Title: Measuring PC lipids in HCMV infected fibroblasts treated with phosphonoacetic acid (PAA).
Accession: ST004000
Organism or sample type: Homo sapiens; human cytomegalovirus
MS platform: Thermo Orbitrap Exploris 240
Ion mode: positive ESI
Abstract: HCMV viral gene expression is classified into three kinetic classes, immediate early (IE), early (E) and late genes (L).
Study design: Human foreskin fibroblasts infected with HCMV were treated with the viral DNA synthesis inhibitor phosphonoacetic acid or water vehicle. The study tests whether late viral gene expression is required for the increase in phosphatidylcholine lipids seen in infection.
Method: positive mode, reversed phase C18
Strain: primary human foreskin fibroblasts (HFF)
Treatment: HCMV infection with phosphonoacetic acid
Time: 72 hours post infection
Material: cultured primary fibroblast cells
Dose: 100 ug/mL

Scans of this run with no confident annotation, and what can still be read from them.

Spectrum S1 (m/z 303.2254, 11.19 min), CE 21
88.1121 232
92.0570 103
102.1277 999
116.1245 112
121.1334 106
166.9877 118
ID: Formula: undetermined. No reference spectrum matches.

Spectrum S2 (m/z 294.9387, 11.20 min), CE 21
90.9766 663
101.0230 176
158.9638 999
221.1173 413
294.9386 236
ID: Probably not a sample metabolite as such: salt cluster ion, C4O4F6Na3+.

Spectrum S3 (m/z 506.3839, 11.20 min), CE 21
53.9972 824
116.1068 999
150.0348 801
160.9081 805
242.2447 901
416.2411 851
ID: Best ion formula, uncertain: C30H52NO5+.

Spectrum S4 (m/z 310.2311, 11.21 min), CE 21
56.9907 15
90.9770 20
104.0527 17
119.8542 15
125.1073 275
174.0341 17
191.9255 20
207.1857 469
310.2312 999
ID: Tentatively N,N'-dicyclohexylthiomorpholine-4-carboximidamide, C1CCC(N=C(NC2CCCCC2)N2CCSCC2)CC1 (C17H31N3S, [M+H]+).
Fragment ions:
- 125.1073 C7H13N2+
- 207.1857 C13H23N2+
- 310.2312 C17H32N3S+ (precursor)
Possible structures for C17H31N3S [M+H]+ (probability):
- N,N'-dicyclohexylthiomorpholine-4-carboximidamide, C1CCC(N=C(NC2CCCCC2)N2CCSCC2)CC1 (57%)
- not listed (43%)

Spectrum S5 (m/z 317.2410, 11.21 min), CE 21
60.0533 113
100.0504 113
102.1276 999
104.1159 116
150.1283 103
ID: Formula: undetermined. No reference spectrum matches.

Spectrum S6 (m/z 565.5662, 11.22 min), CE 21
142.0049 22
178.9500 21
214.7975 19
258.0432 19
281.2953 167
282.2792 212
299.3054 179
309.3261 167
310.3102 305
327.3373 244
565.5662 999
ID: [M+H]+ of C36H72N2O2; probably N-[2-(hexadecanoylamino)ethyl]octadecanamide, CCCCCCCCCCCCCCCCCC(=O)NCCNC(=O)CCCCCCCCCCCCCCC or a near isomer.
Fragment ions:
- 281.2953 C18H37N2+
- 282.2792 C18H36NO+
- 299.3054 C18H39N2O+
- 309.3261 C20H41N2+
- 310.3102 C20H40NO+
- 327.3373 C20H43N2O+
- 565.5662 C36H73N2O2+ (precursor)
Possible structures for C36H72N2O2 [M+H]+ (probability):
- N-[2-(hexadecanoylamino)ethyl]octadecanamide, CCCCCCCCCCCCCCCCCC(=O)NCCNC(=O)CCCCCCCCCCCCCCC (72%)
- not listed (28%)

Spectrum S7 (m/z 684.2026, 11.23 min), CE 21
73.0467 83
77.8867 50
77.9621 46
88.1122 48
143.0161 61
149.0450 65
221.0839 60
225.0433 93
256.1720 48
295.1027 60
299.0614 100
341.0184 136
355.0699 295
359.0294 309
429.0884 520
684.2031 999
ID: Reads as siloxane background ion.

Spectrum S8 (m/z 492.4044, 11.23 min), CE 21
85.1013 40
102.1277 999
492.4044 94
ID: Best ion formula, uncertain: C30H54NO4+. This scan alone may not settle the call.
Fragment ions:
- 85.1013 C6H13+
- 492.4044 C30H54NO4+ (precursor)

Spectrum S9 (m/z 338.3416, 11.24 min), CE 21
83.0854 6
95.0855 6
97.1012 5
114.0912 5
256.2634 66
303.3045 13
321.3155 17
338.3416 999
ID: Ion C22H44NO+, likely [M+H]+ of C22H43NO; structure open.
Fragment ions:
- 83.0854 C6H11+
- 95.0855 C7H11+
- 97.1012 C7H13+
- 114.0912 C6H12NO+
- 256.2634 C16H34NO+ (C6H10 lost)
- 303.3045 C22H39+ (H2O + NH3 lost)
- 321.3155 C22H41O+ (NH3 lost)
- 338.3416 C22H44NO+ (precursor)
Possible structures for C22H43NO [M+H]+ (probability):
- N-cyclohexylhexadecanamide, CCCCCCCCCCCCCCCC(=O)NC1CCCCC1 (11%)
- not listed (89%)

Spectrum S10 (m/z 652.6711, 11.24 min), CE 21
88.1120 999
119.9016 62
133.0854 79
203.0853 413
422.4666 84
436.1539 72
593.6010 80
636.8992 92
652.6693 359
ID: Formula candidates: C41H86N3O2+, score 0.12. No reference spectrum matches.

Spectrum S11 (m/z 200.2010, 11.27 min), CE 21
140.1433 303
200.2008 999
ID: Ion C12H26NO+, likely [M+H]+ of C12H25NO; structure open.
Fragment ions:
- 140.1433 C9H18N+ (C3H8O lost)
- 200.2008 C12H26NO+ (precursor)

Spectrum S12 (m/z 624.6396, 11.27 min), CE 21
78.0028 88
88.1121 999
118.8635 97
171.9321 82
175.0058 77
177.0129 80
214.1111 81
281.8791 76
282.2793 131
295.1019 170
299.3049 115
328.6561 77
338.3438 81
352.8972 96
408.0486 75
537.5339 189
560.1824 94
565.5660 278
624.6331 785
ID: Precursor loses C3H9N to 565.5660. Formula candidates: C39H82N3O2+, score 0.14. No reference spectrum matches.

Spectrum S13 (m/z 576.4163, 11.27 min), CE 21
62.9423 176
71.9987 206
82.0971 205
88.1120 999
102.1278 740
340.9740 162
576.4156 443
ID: Formula candidates: C36H54N3O3+, score 0.11. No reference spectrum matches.

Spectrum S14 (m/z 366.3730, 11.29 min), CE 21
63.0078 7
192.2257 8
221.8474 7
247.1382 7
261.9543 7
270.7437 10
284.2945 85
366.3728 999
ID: Best ion formula, uncertain: C24H48NO+.
Fragment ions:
- 284.2945 C18H38NO+ (C6H10 lost)
- 366.3728 C24H48NO+ (precursor)
Possible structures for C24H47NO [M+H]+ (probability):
- N-cyclohexyloctadecanamide, CCCCCCCCCCCCCCCCCC(=O)NC1CCCCC1 (12%)
- not listed (88%)

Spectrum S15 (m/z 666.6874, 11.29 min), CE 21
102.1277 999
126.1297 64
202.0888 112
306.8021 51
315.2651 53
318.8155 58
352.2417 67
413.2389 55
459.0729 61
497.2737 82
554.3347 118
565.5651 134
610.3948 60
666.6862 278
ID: Formula candidates: C42H88N3O2+, score 0.11. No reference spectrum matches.
